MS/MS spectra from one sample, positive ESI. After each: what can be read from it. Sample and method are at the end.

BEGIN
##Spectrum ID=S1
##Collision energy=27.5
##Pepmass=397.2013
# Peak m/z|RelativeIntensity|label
67.0551|5|C5H7+
81.0706|4|C6H9+
86.0608|5|
93.0706|4|C7H9+
95.0498|3|
107.0858|3|
109.1017|5|C8H13+
123.0443|8|C7H7O2+
147.0443|4|
211.0755|3|
239.0703|7|C15H11O3+
257.0810|100|C15H13O4+
258.0847|4|
297.1123|5|C18H17O4+
END
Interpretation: Ion C24H29O5+, likely [M+H]+ of C24H28O5; structure open. (p = 0.80).

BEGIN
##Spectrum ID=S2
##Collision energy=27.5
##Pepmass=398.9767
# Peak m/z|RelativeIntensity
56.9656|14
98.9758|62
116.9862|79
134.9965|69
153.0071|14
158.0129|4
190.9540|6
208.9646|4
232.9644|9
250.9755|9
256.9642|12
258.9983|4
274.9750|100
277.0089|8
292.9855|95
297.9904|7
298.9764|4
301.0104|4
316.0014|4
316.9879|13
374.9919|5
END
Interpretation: Reads as inorganic or metal-containing ion. (p = 0.80).

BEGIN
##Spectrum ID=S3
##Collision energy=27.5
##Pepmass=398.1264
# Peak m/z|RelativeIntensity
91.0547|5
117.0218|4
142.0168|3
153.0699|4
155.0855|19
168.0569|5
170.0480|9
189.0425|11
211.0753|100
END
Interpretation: Formula candidates: C21H21ClN3O3+, score 0.75. If right, neutral C21H20ClN3O3, [M+H]+. Under C21H21ClN3O3+: assigned ions: 211.0753 C14H11O2+, 189.0425 C7H10ClN2O2+, 170.0480 C7H9ClN3+, 155.0855 C12H11+, 153.0699 C12H9+, 117.0218 C4H6ClN2+, 91.0547 C7H7+.

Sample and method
Species named by the depositors: Artocarpus heterophyllus
Acquired on: Q Exactive
Project: Reference metabolome of Artocarpus heterophyllus, several tissues, redundant spectra removed
